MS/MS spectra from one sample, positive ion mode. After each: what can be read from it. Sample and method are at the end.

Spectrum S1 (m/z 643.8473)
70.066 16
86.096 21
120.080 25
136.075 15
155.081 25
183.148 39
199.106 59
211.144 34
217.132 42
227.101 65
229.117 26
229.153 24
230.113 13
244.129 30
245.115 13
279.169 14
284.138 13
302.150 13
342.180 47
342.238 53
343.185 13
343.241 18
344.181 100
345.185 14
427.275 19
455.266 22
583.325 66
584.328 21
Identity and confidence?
Small ions: 120.080 C8H10N+, 86.096 C5H12N+, 70.066 C4H8N+. Often a marker: 120.080 (phenylalanine immonium), 86.096 (leucine or isoleucine immonium), 70.066 (proline immonium); isomers are possible. Retention time: 3.7 min.

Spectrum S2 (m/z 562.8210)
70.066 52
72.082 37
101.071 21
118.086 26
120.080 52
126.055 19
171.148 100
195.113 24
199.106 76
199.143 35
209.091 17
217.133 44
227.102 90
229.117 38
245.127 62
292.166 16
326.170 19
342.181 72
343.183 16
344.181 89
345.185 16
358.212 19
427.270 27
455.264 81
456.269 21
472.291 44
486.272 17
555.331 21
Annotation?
Small ions: 120.080 C8H10N+, 118.086 C5H12NO2+, 101.071 C4H9N2O+, 72.082 C4H10N+, 70.066 C4H8N+. Often a marker: 120.080 (phenylalanine immonium), 70.066 (proline immonium); isomers are possible. Retention time: 3.8 min.

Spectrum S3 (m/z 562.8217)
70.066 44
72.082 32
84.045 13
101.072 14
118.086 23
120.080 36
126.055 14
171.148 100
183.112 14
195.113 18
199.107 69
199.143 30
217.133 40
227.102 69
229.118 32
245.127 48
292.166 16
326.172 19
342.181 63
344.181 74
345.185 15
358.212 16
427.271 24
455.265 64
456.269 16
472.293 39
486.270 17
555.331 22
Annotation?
Small ions: 120.080 C8H10N+, 118.086 C5H12NO2+, 101.072 C4H9N2O+, 84.045 C4H6NO+, 72.082 C4H10N+, 70.066 C4H8N+. Often a marker: 120.080 (phenylalanine immonium), 70.066 (proline immonium); isomers are possible. Retention time: 3.8 min.

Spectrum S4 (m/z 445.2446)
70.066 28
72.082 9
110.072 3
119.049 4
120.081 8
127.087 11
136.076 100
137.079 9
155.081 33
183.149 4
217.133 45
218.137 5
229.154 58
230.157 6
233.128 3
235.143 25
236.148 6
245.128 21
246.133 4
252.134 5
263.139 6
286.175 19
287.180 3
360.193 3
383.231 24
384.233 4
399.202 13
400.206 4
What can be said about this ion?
Formula candidates: C23H33N4O5+ 0.08. Losses from the precursor: C2H6O to 399.202. Small ions: 120.081 C8H10N+, 72.082 C4H10N+, 70.066 C4H8N+. Often a marker: 70.066 (proline immonium); isomers are possible. Retention time: 3.8 min.

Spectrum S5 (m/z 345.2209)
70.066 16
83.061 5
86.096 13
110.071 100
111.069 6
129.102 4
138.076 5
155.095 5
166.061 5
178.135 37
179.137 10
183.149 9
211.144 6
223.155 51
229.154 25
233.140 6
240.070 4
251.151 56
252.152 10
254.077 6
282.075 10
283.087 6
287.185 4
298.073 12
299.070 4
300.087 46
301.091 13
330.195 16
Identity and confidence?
Probably not a sample metabolite as such: magnesium adduct ion, MgC13H34N2O5Na+. (p = 0.51). Retention time: 3.8 min.

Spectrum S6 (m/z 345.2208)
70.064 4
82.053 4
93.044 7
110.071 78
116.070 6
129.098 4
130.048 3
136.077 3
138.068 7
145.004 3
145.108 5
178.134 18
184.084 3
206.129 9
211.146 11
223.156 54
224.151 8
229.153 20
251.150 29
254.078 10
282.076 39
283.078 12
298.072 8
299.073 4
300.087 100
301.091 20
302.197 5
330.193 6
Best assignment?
Small ions: 116.070 C5H10NO2+, 93.044 C5H5N2+. Retention time: 3.8 min.

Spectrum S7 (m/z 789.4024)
70.067 15
112.075 13 C6H10NO+
155.082 14 C7H11N2O2+
169.131 10
227.102 10
229.155 65 C11H21N2O3+
230.112 22 C9H16N3O4+
244.131 16
245.112 36
269.130 10 C16H17N2O2+
286.180 11 C18H24NO2+
287.137 14 C16H19N2O3+
331.160 10
343.165 23
344.176 12
371.163 27
383.229 100
384.231 31
525.232 11
530.307 10
627.350 36 C32H47N6O7+ loss of C6H10O5
628.351 13
669.361 14
753.385 26 C38H53N6O10+ loss of 2 H2O
754.389 22
771.398 17
772.391 11
789.404 20 C38H57N6O12+ precursor
Which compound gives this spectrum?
C38H57N6O12+; most likely C38H56N6O12 as [M+H]+. No structure assigned. (p = 0.88). Retention time: 3.8 min.

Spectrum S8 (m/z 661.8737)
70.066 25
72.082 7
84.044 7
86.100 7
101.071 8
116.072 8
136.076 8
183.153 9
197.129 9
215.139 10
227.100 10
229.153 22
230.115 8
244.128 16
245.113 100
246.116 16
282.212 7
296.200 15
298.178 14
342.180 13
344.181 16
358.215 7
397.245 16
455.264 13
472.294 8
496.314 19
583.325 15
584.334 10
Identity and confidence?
Small ions: 101.071 C4H9N2O+, 84.044 C4H6NO+, 70.066 C4H8N+. Often a marker: 70.066 (proline immonium); isomers are possible. Retention time: 3.9 min.

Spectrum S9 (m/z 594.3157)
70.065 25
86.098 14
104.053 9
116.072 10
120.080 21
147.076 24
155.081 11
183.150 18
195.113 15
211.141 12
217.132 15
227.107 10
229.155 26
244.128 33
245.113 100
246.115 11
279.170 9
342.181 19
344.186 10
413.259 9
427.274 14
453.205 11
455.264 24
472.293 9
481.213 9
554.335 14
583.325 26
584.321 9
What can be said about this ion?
Small ions: 70.065 C4H8N+. Often a marker: 70.065 (proline immonium); isomers are possible. Retention time: 3.9 min.

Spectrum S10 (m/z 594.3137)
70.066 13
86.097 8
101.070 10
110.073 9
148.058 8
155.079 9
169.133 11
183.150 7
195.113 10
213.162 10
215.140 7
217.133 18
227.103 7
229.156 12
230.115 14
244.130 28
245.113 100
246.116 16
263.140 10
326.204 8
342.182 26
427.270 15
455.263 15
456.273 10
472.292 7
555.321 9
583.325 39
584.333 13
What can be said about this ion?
Small ions: 101.070 C4H9N2O+, 86.097 C5H12N+, 70.066 C4H8N+. Retention time: 4.0 min.

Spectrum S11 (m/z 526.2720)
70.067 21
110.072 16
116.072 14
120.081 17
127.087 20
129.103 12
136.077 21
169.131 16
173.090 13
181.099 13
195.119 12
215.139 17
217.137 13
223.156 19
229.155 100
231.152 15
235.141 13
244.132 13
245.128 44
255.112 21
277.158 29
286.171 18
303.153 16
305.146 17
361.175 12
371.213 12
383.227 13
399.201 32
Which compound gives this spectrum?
Small ions: 136.077 C8H10NO+, 129.103 C6H13N2O+, 127.087 C6H11N2O+, 120.081 C8H10N+. Often a marker: 136.077 (tyrosine immonium), 120.081 (phenylalanine immonium); isomers are possible. Retention time: 4.0 min.

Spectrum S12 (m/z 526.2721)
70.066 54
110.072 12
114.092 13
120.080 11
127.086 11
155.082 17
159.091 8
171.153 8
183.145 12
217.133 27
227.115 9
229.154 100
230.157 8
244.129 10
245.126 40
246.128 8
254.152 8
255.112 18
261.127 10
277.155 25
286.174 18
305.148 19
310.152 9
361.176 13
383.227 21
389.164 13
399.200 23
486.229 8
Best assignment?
Small ions: 70.066 C4H8N+. Often a marker: 70.066 (proline immonium); isomers are possible. Retention time: 4.0 min.

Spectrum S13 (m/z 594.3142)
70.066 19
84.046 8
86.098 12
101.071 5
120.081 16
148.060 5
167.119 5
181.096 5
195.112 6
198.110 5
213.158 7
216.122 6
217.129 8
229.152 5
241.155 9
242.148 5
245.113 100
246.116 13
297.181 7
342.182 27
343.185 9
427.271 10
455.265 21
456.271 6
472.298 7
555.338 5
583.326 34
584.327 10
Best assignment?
Small ions: 120.081 C8H10N+, 101.071 C4H9N2O+. Often a marker: 120.081 (phenylalanine immonium); isomers are possible. Retention time: 4.1 min.

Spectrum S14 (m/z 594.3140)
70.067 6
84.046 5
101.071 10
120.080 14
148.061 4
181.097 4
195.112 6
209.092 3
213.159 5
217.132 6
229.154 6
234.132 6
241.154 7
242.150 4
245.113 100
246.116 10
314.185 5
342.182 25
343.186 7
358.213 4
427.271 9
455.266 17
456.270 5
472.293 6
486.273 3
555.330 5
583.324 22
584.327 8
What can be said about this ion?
Small ions: 120.080 C8H10N+, 101.071 C4H9N2O+. Retention time: 4.1 min.

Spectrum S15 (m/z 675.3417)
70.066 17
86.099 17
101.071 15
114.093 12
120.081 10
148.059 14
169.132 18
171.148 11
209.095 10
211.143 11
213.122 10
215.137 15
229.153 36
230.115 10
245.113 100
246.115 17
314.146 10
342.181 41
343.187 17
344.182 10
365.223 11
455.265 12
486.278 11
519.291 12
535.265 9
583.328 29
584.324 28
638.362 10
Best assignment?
Small ions: 120.081 C8H10N+, 101.071 C4H9N2O+. Retention time: 4.1 min.

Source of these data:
MS platform: impact
Sample: medium: LB; run type: medium control; setting: static 24-well plate, 37 C; time: 72 h
Study: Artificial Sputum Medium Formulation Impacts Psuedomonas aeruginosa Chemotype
